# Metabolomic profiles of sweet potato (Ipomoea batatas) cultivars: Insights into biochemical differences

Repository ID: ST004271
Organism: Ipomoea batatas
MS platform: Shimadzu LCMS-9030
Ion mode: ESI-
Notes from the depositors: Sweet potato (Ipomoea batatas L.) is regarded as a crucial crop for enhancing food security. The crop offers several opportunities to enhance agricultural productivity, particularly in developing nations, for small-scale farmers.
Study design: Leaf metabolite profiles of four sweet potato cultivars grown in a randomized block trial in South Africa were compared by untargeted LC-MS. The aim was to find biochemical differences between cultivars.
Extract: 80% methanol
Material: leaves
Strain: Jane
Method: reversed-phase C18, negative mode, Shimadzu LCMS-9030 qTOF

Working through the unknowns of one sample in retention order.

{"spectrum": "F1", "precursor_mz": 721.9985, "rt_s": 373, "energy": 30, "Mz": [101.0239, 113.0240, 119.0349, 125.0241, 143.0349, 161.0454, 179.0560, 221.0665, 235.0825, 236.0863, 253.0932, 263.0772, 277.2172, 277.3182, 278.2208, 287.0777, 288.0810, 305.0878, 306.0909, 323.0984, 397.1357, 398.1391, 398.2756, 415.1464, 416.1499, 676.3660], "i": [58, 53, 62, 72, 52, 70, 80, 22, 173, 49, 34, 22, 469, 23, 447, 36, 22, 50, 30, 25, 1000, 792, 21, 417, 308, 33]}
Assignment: Fragments with one fitting formula: 113.0240 C5H5O3-, 101.0239 C4H5O3-. The spectrum may be mixed.

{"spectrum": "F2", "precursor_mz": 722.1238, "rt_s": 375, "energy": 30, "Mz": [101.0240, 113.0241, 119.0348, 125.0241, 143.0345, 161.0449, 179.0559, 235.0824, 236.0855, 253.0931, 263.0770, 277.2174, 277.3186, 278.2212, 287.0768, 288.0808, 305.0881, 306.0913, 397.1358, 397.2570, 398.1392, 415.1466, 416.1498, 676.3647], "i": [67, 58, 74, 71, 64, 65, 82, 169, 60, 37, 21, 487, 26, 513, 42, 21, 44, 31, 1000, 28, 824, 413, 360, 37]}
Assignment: Fragments with one fitting formula: 113.0241 C5H5O3-, 101.0240 C4H5O3-. The spectrum may be mixed.

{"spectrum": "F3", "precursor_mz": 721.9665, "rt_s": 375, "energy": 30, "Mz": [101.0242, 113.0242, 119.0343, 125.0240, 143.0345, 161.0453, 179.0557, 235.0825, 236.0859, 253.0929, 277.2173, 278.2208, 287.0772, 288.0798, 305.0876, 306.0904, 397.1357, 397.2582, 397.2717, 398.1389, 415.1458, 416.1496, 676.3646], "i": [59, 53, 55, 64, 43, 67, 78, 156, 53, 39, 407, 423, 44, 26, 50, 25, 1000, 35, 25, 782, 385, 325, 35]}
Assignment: Likely multiply charged ion. Another ion of the same compound would help confirm this. Estimated probability 0.90. The spectrum may be mixed.

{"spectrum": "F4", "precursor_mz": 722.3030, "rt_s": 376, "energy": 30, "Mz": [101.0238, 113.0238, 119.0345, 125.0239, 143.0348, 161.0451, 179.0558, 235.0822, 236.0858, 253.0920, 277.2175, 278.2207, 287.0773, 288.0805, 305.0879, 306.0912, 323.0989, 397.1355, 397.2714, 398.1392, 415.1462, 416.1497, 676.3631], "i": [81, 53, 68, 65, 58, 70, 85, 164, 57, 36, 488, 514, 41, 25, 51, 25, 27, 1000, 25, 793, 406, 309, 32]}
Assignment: Fragments with one fitting formula: 113.0238 C5H5O3-, 101.0238 C4H5O3-. The spectrum may be mixed.

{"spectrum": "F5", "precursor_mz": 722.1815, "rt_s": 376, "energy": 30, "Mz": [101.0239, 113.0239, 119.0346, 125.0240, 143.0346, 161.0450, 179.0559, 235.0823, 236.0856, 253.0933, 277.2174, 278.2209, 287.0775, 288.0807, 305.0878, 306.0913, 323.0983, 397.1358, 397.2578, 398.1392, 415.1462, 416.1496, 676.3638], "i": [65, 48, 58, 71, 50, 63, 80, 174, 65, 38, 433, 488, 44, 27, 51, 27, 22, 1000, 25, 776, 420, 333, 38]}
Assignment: Likely multiply charged ion. Another ion of the same compound would help confirm this. Estimated probability 0.90. The spectrum may be mixed.

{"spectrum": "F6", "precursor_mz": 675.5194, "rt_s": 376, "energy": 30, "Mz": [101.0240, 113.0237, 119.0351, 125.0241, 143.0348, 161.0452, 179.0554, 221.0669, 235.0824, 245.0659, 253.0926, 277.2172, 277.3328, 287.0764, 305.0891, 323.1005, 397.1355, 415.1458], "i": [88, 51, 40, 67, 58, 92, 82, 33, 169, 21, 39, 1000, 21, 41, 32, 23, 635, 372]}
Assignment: Fragments with one fitting formula: 113.0237 C5H5O3-, 101.0240 C4H5O3-. The spectrum may be mixed.

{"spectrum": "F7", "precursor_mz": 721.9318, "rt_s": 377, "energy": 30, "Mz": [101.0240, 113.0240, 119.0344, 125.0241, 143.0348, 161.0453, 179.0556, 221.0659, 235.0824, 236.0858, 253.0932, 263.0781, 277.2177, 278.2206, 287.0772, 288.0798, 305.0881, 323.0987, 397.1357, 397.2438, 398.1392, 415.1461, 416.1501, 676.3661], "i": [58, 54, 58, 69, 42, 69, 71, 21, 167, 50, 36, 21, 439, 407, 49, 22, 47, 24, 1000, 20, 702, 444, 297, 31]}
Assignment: Fragments with one fitting formula: 113.0240 C5H5O3-, 101.0240 C4H5O3-. The spectrum may be mixed.

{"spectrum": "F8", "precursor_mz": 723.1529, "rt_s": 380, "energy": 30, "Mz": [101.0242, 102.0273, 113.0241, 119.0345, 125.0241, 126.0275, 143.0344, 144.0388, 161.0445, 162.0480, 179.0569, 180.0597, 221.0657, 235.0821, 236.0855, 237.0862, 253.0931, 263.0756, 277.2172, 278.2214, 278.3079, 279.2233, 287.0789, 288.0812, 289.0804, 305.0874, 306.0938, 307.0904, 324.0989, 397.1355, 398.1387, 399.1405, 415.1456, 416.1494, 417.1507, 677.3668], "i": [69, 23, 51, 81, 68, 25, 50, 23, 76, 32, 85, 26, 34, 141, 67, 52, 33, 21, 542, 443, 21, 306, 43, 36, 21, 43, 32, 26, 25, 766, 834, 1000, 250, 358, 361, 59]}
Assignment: Likely multiply charged ion. Another ion of the same compound would help confirm this. Estimated probability 0.90. The spectrum may be mixed.

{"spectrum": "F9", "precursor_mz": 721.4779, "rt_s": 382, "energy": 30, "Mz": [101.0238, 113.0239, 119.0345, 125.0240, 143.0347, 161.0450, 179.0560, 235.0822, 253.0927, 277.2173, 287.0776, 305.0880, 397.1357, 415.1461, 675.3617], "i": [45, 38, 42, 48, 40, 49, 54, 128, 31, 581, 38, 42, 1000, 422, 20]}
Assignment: Formula candidates: C36H70N2O10P- (97% of fragment height). The spectrum may be mixed.

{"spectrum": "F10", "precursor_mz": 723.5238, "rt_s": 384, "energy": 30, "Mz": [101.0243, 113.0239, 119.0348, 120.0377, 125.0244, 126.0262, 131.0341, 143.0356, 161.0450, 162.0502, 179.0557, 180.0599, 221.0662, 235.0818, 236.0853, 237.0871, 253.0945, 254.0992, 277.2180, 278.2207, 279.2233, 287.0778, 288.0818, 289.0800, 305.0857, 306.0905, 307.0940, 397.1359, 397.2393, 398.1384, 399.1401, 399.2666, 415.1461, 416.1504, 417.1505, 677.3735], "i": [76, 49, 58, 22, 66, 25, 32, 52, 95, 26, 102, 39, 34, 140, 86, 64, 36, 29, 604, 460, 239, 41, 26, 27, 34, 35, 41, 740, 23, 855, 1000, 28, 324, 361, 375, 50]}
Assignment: Fragments with one fitting formula: 125.0244 C6H5O3-, 101.0243 C4H5O3-. The spectrum may be mixed.

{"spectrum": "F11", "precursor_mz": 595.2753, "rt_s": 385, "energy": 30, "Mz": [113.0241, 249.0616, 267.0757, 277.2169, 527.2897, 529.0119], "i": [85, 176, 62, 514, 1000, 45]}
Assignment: Best ion formula, uncertain: C28H44NaO12-. Another ion of the same compound would help confirm this.

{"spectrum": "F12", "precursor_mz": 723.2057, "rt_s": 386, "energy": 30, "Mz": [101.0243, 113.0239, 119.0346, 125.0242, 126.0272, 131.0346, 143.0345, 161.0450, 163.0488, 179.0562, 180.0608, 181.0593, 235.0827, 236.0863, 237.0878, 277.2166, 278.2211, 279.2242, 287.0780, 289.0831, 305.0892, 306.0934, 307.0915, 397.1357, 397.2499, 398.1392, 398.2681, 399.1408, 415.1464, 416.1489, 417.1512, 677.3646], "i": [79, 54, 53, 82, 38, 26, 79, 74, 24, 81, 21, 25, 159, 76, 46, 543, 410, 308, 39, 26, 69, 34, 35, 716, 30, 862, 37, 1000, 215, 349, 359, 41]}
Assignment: Fragments with one fitting formula: 113.0239 C5H5O3-, 101.0243 C4H5O3-. The spectrum may be mixed.

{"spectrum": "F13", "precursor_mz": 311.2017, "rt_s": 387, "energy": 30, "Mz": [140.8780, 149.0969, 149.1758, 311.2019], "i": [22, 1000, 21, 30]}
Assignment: C21H27O2-; most likely C21H28O2 as [M-H]-. No structure assigned. Estimated probability 0.81.
Assigned peaks: m/z 149.0969 C10H13O-; m/z 311.2019 C21H27O2- (precursor)

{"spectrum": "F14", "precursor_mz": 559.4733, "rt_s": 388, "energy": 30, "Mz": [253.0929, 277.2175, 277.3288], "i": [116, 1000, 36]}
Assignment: [M-H]- of C36H64O4; a weak lead is CCC=CCC=CCC=CCCCCCCCC(=O)OC(CCCCCCCC)CCCCCCCCC(=O)O or something close to it. Class: Fatty Acyls. Estimated probability 0.52. The spectrum may be mixed.
Assigned peaks: m/z 277.2175 C18H29O2-
Candidates for C36H64O4 [M-H]-, with the chance of each: 30% CCC=CCC=CCC=CCCCCCCCC(=O)OC(CCCCCCCCCCCCCCC)CC(=O)O; 7% CCC=CCC=CCC=CCCCCCCCC(=O)OC(CCCCCC)CCCCCCCCCCC(=O)O; 6% CCC=CCC=CCC=CCCCCCCCC(=O)OC(CCCCCCCCC)CCCCCCCC(=O)O; 4% CCC=CCC=CCC=CCCCCCCCC(=O)OC(CCCCCCCCCCCCCCCC)C(=O)O; 3% CCC=CCC=CCC=CCCCCCCCC(=O)OC(CCCCCCCC)CCCCCCCCC(=O)O; 50% none of these

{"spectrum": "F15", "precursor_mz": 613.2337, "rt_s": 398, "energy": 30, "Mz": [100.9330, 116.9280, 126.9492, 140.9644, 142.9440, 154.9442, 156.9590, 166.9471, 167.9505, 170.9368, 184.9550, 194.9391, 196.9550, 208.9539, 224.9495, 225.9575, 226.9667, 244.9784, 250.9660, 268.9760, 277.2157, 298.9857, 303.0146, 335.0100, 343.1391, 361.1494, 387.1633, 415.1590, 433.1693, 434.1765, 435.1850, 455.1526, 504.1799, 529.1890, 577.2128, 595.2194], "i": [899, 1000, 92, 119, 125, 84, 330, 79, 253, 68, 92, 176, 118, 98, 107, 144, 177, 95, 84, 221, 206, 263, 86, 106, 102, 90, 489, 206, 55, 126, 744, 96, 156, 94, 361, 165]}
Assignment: Precursor loses H2O to 595.2194, 2 H2O to 577.2128.

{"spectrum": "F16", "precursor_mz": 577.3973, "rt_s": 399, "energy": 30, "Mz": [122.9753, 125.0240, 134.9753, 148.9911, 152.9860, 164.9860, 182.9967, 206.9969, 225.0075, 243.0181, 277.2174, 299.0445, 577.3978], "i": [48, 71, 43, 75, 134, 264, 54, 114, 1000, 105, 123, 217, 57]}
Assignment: Formula candidates: C24H58N4O9P- (100% of fragment height). The spectrum may be mixed.
